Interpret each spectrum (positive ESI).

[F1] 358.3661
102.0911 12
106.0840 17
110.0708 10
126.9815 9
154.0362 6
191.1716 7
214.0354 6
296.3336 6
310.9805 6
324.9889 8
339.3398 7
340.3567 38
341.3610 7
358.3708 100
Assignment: Best ion formula, uncertain: C22H48NO2+. tR 12.1 min.

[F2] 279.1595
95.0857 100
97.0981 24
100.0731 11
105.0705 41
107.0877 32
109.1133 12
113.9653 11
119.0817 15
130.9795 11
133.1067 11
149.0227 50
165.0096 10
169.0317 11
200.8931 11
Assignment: Best ion formula, uncertain: C16H23O4+. tR 11.9 min.
Peak formulas, by exact mass: 95.0857: C7H11+ (loss of C9H12O4); 105.0705: C8H9+ (loss of C8H14O4); 149.0227: C8H5O3+ (loss of C8H18O)

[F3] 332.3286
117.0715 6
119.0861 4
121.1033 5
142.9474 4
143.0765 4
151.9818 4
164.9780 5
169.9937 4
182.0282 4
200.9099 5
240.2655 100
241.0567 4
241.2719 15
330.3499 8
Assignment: Best ion formula, uncertain: C23H42N+. Some main peaks are unassigned, so the spectrum may be mixed. tR 11.9 min.

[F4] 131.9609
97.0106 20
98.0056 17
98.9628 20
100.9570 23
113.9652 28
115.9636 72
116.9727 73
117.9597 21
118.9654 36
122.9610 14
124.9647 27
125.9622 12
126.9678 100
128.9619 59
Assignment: Reads as inorganic or metal-containing ion. tR 12.3 min.

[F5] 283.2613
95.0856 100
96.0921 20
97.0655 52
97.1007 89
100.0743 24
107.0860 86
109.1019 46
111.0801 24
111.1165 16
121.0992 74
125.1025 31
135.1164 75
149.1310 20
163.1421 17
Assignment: Best ion formula, uncertain: C18H35O2+. tR 12.4 min.
Peak formulas, by exact mass: 95.0856: C7H11+ (loss of C11H24O2); 97.0655: C6H9O+ (loss of C12H26O); 97.1007: C7H13+ (loss of C11H22O2); 107.0860: C8H11+ (loss of C10H24O2); 109.1019: C8H13+ (loss of C10H22O2); 111.0801: C7H11O+ (loss of C11H24O); 111.1165: C8H15+ (loss of C10H20O2); 135.1164: C10H15+ (loss of C8H20O2); 149.1310: C11H17+ (loss of C7H18O2)

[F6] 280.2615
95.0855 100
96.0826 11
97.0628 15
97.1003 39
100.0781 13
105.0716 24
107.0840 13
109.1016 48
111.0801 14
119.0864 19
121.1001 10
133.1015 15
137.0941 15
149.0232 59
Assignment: Best ion formula, uncertain: C18H34NO+. This scan alone may not settle the call. tR 12.1 min.
Peak formulas, by exact mass: 95.0855: C7H11+ (loss of C11H23NO); 96.0826: C6H10N+ (loss of C12H24O); 97.1003: C7H13+ (loss of C11H21NO); 105.0716: C8H9+ (loss of C10H25NO); 107.0840: C8H11+ (loss of C10H23NO); 109.1016: C8H13+ (loss of C10H21NO); 111.0801: C7H11O+ (loss of C11H23N); 119.0864: C9H11+ (loss of C9H23NO); 121.1001: C9H13+ (loss of C9H21NO); 133.1015: C10H13+ (loss of C8H21NO)

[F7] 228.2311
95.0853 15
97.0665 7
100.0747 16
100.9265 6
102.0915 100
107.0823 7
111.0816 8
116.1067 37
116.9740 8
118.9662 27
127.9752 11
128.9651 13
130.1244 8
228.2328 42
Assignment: Likely formula C14H29NO ([M+H]+, ion C14H30NO+). tR 12.3 min.
Peak formulas, by exact mass: 95.0853: C7H11+ (loss of C7H19NO); 97.0665: C6H9O+ (loss of C8H21N); 100.0747: C5H10NO+ (loss of C9H20); 102.0915: C5H12NO+ (loss of C9H18); 111.0816: C7H11O+ (loss of C7H19N); 116.1067: C6H14NO+ (loss of C8H16); 130.1244: C7H16NO+ (loss of C7H14); 228.2328: C14H30NO+ precursor
Structure candidates for C14H29NO [M+H]+, most likely first: NN-Dimethyllauramide, CCCCCCCCCCCC(=O)N(C)C (0.38); Tetradecanamide, CCCCCCCCCCCCCC(N)=O (0.05); other (0.57)

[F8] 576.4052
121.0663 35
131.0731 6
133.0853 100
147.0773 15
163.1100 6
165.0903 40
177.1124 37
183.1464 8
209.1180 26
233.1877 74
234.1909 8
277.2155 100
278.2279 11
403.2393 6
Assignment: [M+NH4]+ of C30H54O9; best candidate, uncertain: Anapoe-X-114, CC(C)(C)CC(C)(C)c1ccc(OCCOCCOCCOCCOCCOCCOCCOCCO)cc1. tR 11.8 min.
Peak formulas, by exact mass: 121.0663: C8H9O+; 133.0853: C6H13O3+; 163.1100: C11H15O+; 165.0903: C10H13O2+; 177.1124: C8H17O4+; 209.1180: C12H17O3+; 233.1877: C16H25O+; 277.2155: C18H29O2+
Structure candidates for C30H54O9 [M+NH4]+, most likely first: Anapoe-X-114, CC(C)(C)CC(C)(C)c1ccc(OCCOCCOCCOCCOCCOCCOCCOCCO)cc1 (0.58); other (0.42)

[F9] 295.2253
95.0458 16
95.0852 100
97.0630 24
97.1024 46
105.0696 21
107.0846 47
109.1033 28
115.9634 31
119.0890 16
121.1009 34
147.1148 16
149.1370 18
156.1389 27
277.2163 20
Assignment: Best ion formula, uncertain: C18H31O3+. tR 12.1 min.
Peak formulas, by exact mass: 95.0852: C7H11+; 97.0630: C6H9O+ (loss of C12H22O2); 97.1024: C7H13+ (loss of C11H18O3); 105.0696: C8H9+ (loss of C10H22O3); 107.0846: C8H11+ (loss of C10H20O3); 121.1009: C9H13+ (loss of C9H18O3); 277.2163: C18H29O2+ (loss of H2O)

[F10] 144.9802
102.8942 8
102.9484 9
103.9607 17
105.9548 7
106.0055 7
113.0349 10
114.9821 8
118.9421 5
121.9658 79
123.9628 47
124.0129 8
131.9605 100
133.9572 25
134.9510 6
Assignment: Reads as inorganic or metal-containing ion. This scan alone may not settle the call. tR 12.5 min.

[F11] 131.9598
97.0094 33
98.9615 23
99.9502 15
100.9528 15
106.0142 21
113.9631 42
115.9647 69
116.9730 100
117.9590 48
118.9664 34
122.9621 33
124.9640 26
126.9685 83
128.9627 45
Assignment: Reads as inorganic or metal-containing ion. tR 11.7 min.

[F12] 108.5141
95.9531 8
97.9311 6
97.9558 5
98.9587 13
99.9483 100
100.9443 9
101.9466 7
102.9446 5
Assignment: Reads as inorganic or metal-containing ion. tR 12.1 min.

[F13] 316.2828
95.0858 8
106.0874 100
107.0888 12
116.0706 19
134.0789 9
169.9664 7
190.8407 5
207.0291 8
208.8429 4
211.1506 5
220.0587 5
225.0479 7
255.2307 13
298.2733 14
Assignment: Likely formula C18H37NO3 ([M+H]+, ion C18H38NO3+). tR 11.6 min.
Peak formulas, by exact mass: 95.0858: C7H11+; 106.0874: C4H12NO2+; 116.0706: C5H10NO2+; 255.2307: C16H31O2+ (loss of C2H7NO); 298.2733: C18H36NO2+ (loss of H2O)
Structure candidates for C18H37NO3 [M+H]+, most likely first: N-[2-(2-hydroxyethoxy)ethyl]tetradecanamide, CCCCCCCCCCCCCC(=O)NCCOCCO (0.10); N,N-bis(2-hydroxyethyl)tetradecanamide, CCCCCCCCCCCCCC(=O)N(CCO)CCO (0.10); other (0.80)

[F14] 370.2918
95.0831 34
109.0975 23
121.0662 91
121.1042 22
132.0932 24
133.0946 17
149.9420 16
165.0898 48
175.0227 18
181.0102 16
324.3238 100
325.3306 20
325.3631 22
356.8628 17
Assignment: Best ion formula, uncertain: C21H40NO4+. This scan alone may not settle the call. Some main peaks are unassigned, so the spectrum may be mixed. tR 12.5 min.

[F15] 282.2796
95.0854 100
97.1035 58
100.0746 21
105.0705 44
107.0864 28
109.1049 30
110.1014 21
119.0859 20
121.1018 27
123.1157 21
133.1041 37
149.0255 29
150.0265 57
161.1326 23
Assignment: Best ion formula, uncertain: C18H36NO+. This scan alone may not settle the call. tR 12.2 min.

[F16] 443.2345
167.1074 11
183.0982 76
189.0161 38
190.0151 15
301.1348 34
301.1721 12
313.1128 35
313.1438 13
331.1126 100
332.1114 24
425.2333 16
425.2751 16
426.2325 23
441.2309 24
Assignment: [M+Na]+ of C25H34F2O3, probably CC(C=CC=C(C)c1cc(C(C)(C)C)cc(C(C)(C)C)c1OCC(F)F)=CC(=O)O. This scan alone may not settle the call. tR 12.5 min.
Peak formulas, by exact mass: 301.1348: C17H20F2NaO+ (loss of C8H14O2); 331.1126: C17H18F2NaO3+ (loss of C8H16)
Structure candidates for C25H34F2O3 [M+Na]+, most likely first: CC(C=CC=C(C)c1cc(C(C)(C)C)cc(C(C)(C)C)c1OCC(F)F)=CC(=O)O (0.78); other (0.22)

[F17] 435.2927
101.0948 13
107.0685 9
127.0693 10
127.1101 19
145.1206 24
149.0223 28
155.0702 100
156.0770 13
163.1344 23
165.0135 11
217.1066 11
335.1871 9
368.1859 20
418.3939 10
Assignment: [M+H]+ of C22H42O8; a weak lead is Bis[2-(2-butoxyethoxy)ethyl] hexandioate, CCCCOCCOCCOC(=O)CCCCC(=O)OCCOCCOCCCC or something close to it. This scan alone may not settle the call. tR 11.7 min.
Peak formulas, by exact mass: 101.0948: C6H13O+; 107.0685: C4H11O3+; 127.1101: C8H15O+; 145.1206: C8H17O2+; 149.0223: C8H5O3+; 155.0702: C8H11O3+; 163.1344: C8H19O3+; 217.1066: C10H17O5+
Structure candidates for C22H42O8 [M+H]+, most likely first: Bis[2-(2-butoxyethoxy)ethyl] hexandioate, CCCCOCCOCCOC(=O)CCCCC(=O)OCCOCCOCCCC (0.31); CCCCCCCCCCCC(=O)OCC(O)C1OCC(OCCO)C1OCCO (0.07); other (0.62)

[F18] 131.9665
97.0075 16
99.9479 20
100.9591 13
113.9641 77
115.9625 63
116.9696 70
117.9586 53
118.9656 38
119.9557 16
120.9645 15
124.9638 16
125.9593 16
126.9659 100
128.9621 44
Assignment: Reads as inorganic or metal-containing ion. tR 12.1 min.

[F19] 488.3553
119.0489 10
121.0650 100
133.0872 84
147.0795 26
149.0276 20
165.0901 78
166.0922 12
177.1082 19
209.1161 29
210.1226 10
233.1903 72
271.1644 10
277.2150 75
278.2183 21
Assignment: [M+NH4]+ of C26H46O7; best candidate, uncertain: CC(C)(C)CC(C)(C)c1ccc(OCCOCCOCCOCCOCCOCCO)cc1. tR 11.8 min.
Peak formulas, by exact mass: 119.0489: C8H7O+; 121.0650: C8H9O+; 147.0795: C10H11O+; 165.0901: C10H13O2+; 209.1161: C12H17O3+; 233.1903: C16H25O+
Structure candidates for C26H46O7 [M+NH4]+, most likely first: CC(C)(C)CC(C)(C)c1ccc(OCCOCCOCCOCCOCCOCCO)cc1 (0.64); other (0.36)

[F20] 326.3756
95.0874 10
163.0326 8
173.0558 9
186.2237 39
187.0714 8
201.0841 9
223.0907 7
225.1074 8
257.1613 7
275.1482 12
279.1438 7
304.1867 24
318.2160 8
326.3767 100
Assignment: [M]+ of C22H48N; a weak lead is Didecyl-dimethylammonium, CCCCCCCCCC[N+](C)(C)CCCCCCCCCC or something close to it. tR 12.3 min.

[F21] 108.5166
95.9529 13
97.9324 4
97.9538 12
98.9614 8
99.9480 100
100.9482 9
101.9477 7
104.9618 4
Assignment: Reads as inorganic or metal-containing ion. tR 11.7 min.

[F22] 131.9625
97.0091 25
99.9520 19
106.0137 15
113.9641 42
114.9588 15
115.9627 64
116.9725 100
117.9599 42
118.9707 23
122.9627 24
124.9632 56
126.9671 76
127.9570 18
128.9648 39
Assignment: Reads as inorganic or metal-containing ion. tR 11.8 min.

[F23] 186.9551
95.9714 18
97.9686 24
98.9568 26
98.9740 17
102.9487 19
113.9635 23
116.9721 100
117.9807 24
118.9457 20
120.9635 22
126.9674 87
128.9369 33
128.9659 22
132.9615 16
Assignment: Reads as inorganic or metal-containing ion. This scan alone may not settle the call. tR 12.3 min.

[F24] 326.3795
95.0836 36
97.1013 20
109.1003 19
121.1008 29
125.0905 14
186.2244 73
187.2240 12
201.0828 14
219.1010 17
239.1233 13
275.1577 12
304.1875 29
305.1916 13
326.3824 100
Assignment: Best ion formula, uncertain: C22H48N+. This scan alone may not settle the call. Some main peaks are unassigned, so the spectrum may be mixed. tR 12.3 min.

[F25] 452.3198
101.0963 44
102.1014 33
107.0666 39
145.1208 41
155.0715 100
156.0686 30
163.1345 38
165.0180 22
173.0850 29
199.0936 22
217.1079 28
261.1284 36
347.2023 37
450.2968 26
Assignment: Best ion formula, uncertain: C22H46NO8+. This scan alone may not settle the call. Some main peaks are unassigned, so the spectrum may be mixed. tR 11.7 min.

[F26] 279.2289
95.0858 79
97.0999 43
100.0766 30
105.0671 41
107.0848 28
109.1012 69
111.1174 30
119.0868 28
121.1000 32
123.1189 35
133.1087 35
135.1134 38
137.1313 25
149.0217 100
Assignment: Composition C18H31O2+; not identified further. This scan alone may not settle the call. Some main peaks are unassigned, so the spectrum may be mixed. tR 12.0 min.

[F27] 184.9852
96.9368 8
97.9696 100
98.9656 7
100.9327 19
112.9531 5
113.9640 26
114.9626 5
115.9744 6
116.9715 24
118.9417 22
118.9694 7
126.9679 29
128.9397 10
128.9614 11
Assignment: Reads as inorganic or metal-containing ion. tR 11.7 min.

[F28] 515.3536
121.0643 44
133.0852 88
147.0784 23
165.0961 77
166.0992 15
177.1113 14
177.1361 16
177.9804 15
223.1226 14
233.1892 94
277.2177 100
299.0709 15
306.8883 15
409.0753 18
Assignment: Best ion formula, uncertain: C28H51O8+. This scan alone may not settle the call. tR 11.8 min.

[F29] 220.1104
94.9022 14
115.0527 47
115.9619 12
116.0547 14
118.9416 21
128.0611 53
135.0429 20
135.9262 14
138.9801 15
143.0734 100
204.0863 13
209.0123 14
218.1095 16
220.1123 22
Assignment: [M+H]+ of C16H13N; best candidate, uncertain: N-Phenyl-1-naphthylamine, c1ccc(Nc2cccc3ccccc23)cc1. Some main peaks are unassigned, so the spectrum may be mixed. tR 11.7 min.

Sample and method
Organism or sample type: Penicillium solitum
MS platform: compact
Preparation in this study: Cultures grown on Cheese Curd Agar, extracted with acetonitrile, analysed by LC-MS/MS on a Bruker compact instrument.
Study design: Wild type and laeA regulator mutant Penicillium solitum were grown on cheese curd agar and extracted with acetonitrile. The design compares the secondary metabolite profiles of the mutant with wild type, with an uninoculated agar control.
Genotype: laeA knockout
Method: LC-MS/MS, Bruker compact
Extract: acetonitrile
Medium: Cheese Curd Agar
Study: 20200304 WT laeA P.solitum extracts
MassIVE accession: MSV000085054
